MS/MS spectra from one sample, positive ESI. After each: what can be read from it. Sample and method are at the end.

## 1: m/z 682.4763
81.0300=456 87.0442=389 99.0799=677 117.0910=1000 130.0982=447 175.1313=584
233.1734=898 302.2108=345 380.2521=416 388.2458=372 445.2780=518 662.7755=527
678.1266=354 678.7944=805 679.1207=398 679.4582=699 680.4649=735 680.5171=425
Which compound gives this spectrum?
By mass alone: 117.0910 C6H13O2+, 87.0442 C4H7O2+. It comes off at 9.3 min.

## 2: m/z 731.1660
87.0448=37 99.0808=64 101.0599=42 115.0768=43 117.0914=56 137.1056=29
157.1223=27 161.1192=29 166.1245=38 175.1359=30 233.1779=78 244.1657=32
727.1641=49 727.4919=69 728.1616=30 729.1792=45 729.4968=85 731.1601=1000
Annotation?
By mass alone: 157.1223 C9H17O2+, 117.0914 C6H13O2+, 101.0599 C5H9O2+, 99.0808 C6H11O+. It comes off at 9.5 min.

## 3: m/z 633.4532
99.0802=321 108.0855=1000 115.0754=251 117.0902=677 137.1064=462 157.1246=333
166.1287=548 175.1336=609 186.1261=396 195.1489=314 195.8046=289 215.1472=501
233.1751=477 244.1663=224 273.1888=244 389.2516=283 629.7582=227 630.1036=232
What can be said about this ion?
By mass alone: 115.0754 C6H11O2+. It comes off at 9.3 min.

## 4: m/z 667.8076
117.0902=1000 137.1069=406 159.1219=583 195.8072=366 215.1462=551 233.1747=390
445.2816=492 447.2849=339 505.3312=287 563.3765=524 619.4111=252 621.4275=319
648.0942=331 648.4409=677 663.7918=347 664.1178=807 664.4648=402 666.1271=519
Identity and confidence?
By mass alone: 137.1069 C8H13N2+. It comes off at 9.4 min.

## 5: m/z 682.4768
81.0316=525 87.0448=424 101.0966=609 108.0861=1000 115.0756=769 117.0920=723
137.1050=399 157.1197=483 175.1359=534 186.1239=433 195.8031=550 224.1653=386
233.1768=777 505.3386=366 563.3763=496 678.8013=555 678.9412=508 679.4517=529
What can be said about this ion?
By mass alone: 115.0756 C6H11O2+, 101.0966 C6H13O+, 87.0448 C4H7O2+. It comes off at 9.3 min.

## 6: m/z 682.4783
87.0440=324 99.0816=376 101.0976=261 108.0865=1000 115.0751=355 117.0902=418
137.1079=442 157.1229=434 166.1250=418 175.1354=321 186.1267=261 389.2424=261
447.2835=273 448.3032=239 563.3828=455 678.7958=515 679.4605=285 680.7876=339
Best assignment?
By mass alone: 157.1229 C9H17O2+, 137.1079 C8H13N2+, 115.0751 C6H11O2+, 87.0440 C4H7O2+. It comes off at 9.4 min.

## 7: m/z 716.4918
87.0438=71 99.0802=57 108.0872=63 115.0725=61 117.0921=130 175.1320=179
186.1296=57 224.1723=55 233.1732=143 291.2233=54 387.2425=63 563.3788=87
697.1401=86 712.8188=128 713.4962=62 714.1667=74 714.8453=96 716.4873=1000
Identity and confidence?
By mass alone: 99.0802 C6H11O+, 87.0438 C4H7O2+. It comes off at 9.5 min.

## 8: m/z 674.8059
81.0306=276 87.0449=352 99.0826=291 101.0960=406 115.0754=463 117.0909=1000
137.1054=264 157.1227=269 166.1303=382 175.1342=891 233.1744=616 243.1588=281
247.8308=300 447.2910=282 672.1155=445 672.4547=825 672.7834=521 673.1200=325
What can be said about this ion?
By mass alone: 157.1227 C9H17O2+, 117.0909 C6H13O2+, 115.0754 C6H11O2+, 101.0960 C6H13O+. It comes off at 9.4 min.

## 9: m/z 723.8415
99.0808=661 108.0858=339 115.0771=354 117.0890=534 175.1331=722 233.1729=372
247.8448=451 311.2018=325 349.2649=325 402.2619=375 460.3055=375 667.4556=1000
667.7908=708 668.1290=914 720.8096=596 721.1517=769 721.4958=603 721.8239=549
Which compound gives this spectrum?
By mass alone: 99.0808 C6H11O+. It comes off at 9.5 min.

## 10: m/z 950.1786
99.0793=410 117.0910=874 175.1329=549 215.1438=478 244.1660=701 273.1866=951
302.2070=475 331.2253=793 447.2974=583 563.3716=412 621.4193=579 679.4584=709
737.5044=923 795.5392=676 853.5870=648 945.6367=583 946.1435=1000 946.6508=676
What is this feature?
By mass alone: 117.0910 C6H13O2+. It comes off at 9.4 min.

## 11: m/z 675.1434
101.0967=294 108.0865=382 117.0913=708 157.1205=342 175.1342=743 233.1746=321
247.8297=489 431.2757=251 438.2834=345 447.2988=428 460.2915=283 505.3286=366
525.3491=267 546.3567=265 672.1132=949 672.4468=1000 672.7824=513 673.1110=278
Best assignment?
Tentative composition C36H28NaO12+. This scan alone may not settle the call. Much of the strong signal is not assigned to this ion. It comes off at 9.4 min.

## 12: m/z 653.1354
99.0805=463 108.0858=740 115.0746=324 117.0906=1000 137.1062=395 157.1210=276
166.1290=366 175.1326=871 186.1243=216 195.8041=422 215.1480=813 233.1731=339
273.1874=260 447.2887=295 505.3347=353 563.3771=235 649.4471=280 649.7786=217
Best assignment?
By mass alone: 99.0805 C6H11O+. It comes off at 9.5 min.

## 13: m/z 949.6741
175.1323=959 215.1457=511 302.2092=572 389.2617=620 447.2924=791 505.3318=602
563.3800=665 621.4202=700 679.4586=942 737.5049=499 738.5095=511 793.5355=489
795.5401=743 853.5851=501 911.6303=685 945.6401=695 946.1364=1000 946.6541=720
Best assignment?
Not annotated. It comes off at 9.4 min.

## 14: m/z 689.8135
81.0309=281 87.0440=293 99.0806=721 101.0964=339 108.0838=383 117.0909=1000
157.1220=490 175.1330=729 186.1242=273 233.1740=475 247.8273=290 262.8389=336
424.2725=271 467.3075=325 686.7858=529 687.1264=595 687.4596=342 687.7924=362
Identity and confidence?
By mass alone: 117.0909 C6H13O2+, 101.0964 C6H13O+, 99.0806 C6H11O+, 87.0440 C4H7O2+. It comes off at 9.4 min.

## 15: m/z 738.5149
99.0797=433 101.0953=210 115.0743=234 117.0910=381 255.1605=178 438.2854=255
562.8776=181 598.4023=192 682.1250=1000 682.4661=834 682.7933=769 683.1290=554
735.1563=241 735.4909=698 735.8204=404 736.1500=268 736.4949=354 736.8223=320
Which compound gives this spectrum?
Tentative composition C41H72NO10+. It comes off at 9.4 min.
